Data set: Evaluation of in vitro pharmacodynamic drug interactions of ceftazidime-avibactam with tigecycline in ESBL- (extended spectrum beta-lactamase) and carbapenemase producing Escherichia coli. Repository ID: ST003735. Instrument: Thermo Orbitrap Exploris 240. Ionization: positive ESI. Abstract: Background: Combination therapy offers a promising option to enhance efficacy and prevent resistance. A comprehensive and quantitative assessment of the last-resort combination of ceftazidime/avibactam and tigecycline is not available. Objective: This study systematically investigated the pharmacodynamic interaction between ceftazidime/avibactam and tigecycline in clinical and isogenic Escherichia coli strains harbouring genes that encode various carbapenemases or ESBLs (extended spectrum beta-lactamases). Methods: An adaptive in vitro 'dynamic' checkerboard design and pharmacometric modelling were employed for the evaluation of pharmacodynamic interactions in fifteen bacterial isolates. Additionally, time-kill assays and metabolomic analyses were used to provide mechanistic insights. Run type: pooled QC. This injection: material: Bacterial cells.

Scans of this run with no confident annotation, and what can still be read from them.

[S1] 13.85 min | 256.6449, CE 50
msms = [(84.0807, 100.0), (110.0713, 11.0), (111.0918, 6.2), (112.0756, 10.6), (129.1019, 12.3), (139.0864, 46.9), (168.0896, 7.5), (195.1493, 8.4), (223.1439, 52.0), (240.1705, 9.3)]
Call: Not annotated.

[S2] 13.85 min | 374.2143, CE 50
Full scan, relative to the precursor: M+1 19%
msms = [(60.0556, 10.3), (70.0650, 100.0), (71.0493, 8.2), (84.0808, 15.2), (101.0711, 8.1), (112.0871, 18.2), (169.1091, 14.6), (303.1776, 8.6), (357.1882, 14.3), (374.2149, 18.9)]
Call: C14H28N7O5+; most likely C14H27N7O5 as [M+H]+. No structure assigned.
Peak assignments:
70.0650: C4H8N+
71.0493: C4H7O+
84.0808: C5H10N+
101.0711: C4H9N2O+
112.0871: C5H10N3+
169.1091: C7H13N4O+
303.1776: C11H23N6O4+
357.1882: C14H25N6O5+
374.2149: C14H28N7O5+ precursor

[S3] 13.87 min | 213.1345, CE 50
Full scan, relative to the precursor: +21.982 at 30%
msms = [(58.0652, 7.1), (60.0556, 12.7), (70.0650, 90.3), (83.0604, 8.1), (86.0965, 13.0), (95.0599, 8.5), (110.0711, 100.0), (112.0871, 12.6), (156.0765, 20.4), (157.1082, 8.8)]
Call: C9H17N4O2+; most likely C9H16N4O2 as [M+H]+. No structure assigned. Likely class: Carboxylic acids and derivatives.
Peak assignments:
58.0652: C3H8N+
70.0650: C4H8N+
83.0604: C4H7N2+
86.0965: C5H12N+
95.0599: C5H7N2+
110.0711: C5H8N3+
112.0871: C5H10N3+
156.0765: C6H10N3O2+
157.1082: C6H13N4O+

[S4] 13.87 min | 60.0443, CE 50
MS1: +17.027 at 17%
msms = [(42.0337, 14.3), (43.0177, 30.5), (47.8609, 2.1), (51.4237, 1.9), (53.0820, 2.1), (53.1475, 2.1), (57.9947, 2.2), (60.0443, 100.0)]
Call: The ion is C2H6NO+.
Peak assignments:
42.0337: C2H4N+
43.0177: C2H3O+
60.0443: C2H6NO+ precursor

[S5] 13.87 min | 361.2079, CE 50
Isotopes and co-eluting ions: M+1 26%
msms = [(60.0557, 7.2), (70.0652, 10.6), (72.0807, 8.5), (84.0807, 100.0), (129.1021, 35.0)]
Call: [M+H]+ of C15H28N4O6; a weak lead is Lys-Val-Asp, CC(C)C(NC(=O)C(N)CCCCN)C(=O)NC(CC(=O)O)C(=O)O or something close to it.
Peak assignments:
70.0652: C4H8N+
72.0807: C4H10N+
84.0807: C5H10N+
129.1021: C6H13N2O+
Possible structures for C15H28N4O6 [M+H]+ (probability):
0.31 Lys-Val-Asp, CC(C)C(NC(=O)C(N)CCCCN)C(=O)NC(CC(=O)O)C(=O)O
0.69 other

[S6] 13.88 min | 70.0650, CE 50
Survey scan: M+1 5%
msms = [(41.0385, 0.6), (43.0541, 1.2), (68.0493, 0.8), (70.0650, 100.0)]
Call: The ion is C4H8N+.
Peak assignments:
41.0385: C3H5+
43.0541: C3H7+
70.0650: C4H8N+ precursor

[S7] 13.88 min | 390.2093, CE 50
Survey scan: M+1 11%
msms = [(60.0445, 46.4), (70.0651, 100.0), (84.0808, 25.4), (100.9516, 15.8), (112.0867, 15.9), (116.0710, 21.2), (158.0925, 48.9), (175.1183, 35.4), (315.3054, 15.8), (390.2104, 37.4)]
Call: C14H28N7O6+; most likely C14H27N7O6 as [M+H]+. No structure assigned.
Peak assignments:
60.0445: C2H6NO+
70.0651: C4H8N+
84.0808: C5H10N+
112.0867: C5H10N3+
116.0710: C5H10NO2+
158.0925: C6H12N3O2+
175.1183: C6H15N4O2+
390.2104: C14H28N7O6+ precursor

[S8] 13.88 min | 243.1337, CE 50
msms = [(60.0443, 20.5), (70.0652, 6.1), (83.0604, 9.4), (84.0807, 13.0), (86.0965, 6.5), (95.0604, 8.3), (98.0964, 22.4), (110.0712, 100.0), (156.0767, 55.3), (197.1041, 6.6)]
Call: The ion is C11H19N2O4+. A better scan would help confirm this. The spectrum may be mixed.
